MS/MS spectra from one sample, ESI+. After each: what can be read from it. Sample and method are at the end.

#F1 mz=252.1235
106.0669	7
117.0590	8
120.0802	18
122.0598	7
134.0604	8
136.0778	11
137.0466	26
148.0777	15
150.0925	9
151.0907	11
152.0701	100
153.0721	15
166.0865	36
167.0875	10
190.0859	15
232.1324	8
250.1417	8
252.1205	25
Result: Likely formula C13H17NO4 ([M+H]+, ion C13H18NO4+). Estimated probability 0.78. Retention time: 0.6 min.
Assigned peaks: 120.0802: C8H10N+ (loss of C5H8O4); 122.0598: C7H8NO+ (loss of C6H10O3); 134.0604: C8H8NO+ (loss of C5H10O3); 137.0466: C7H7NO2+•; 152.0701: C8H10NO2+ (loss of C5H8O2); 166.0865: C9H12NO2+ (loss of C4H6O2); 190.0859: C11H12NO2+ (loss of C2H6O2); 252.1205: C13H18NO4+ precursor

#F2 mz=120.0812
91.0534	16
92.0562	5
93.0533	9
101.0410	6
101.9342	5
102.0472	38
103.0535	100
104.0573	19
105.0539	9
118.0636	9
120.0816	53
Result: Tentative composition C8H10N+. A better scan would help confirm this. Estimated probability 0.88. Retention time: 0.6 min.
Assigned peaks: 91.0534: C7H7+ (loss of CH3N); 102.0472: C8H6+•; 103.0535: C8H7+ (loss of NH3); 120.0816: C8H10N+ precursor

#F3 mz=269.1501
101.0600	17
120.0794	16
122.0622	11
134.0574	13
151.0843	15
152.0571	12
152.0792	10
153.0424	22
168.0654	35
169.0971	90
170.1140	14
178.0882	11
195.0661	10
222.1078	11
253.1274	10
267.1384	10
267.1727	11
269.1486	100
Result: Tentative composition C13H21N2O4+. This ion alone may not settle the call. Estimated probability 0.72. Retention time: 0.6 min.
Assigned peaks: 101.0600: C5H9O2+ (loss of C8H12N2O2); 120.0794: C8H10N+ (loss of C5H11NO4); 152.0571: C7H8N2O2+•; 153.0424: C7H7NO3+•; 168.0654: C8H10NO3+ (loss of C5H11NO); 169.0971: C8H13N2O2+ (loss of C5H8O2); 195.0661: C10H11O4+ (loss of C3H10N2); 269.1486: C13H21N2O4+ precursor

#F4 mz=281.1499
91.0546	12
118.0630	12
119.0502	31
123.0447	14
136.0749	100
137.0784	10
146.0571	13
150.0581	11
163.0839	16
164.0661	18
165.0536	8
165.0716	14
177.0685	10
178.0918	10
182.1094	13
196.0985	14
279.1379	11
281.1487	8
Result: Likely formula C14H20N2O4 ([M+H]+, ion C14H21N2O4+). Estimated probability 0.80. Retention time: 0.7 min.
Chance of each structure: 2-(butylcarbamoylamino)-3-(4-hydroxyphenyl)propanoic acid, CCCCNC(=O)NC(Cc1ccc(O)cc1)C(=O)O as [M+H]+ 0.10; CCC=CC(=O)NC(Cc1ccc(O)cc1)C(=O)O as [M+NH4]+ 0.05; CCC(C)NC(=O)NC(Cc1ccc(O)cc1)C(=O)O as [M+H]+ 0.04; 2-(3-aminopentanoylamino)-3-(4-hydroxyphenyl)propanoic acid, CCC(N)CC(=O)NC(Cc1ccc(O)cc1)C(=O)O as [M+H]+ 0.03; not listed 0.78
Assigned peaks: 91.0546: C7H7+ (loss of C7H14N2O4); 123.0447: C7H7O2+ (loss of C7H14N2O2); 136.0749: C8H10NO+ (loss of C6H11NO3); 165.0536: C9H9O3+ (loss of C5H12N2O); 196.0985: C13H12N2+•; 281.1487: C14H21N2O4+ precursor

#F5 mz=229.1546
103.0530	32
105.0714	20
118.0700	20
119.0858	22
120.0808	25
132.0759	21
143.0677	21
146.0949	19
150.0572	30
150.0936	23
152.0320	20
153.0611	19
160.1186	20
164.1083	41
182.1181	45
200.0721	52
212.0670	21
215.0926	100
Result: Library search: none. No formula scored well. By mass alone: 119.0858 C9H11+. Retention time: 0.7 min.

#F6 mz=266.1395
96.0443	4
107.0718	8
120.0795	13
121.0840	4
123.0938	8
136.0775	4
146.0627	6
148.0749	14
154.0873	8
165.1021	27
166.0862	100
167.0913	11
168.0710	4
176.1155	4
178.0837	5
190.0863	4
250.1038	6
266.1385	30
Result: Tentative composition C14H20NO4+. Estimated probability 0.67. Retention time: 0.8 min.
Assigned peaks: 120.0795: C8H10N+ (loss of C6H10O4); 148.0749: C9H10NO+ (loss of C5H10O3); 166.0862: C9H12NO2+ (loss of C5H8O2); 266.1385: C14H20NO4+ precursor

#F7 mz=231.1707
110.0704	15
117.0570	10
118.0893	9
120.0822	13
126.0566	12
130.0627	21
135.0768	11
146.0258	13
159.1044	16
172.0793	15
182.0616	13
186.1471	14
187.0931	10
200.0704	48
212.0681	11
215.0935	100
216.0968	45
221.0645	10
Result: Tentative composition C11H23N2O3+. A better scan would help confirm this. Much of the strong signal is not assigned to this ion. Retention time: 0.8 min.

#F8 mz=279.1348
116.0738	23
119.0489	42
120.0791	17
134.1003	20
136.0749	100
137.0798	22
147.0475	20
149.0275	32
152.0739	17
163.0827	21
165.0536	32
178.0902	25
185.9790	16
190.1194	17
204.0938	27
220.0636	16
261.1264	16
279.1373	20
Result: Tentative composition C14H19N2O4+. A better scan would help confirm this. Much of the strong signal is not assigned to this ion. Retention time: 0.8 min.

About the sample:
Organism or sample type: Homo sapiens
MS platform: maXis
Study design: MS/MS data were collected from human stool samples in a time course study.
Method: maXis instrument, MS/MS
Material: stool
Study: Human Stool Study from Human Stool
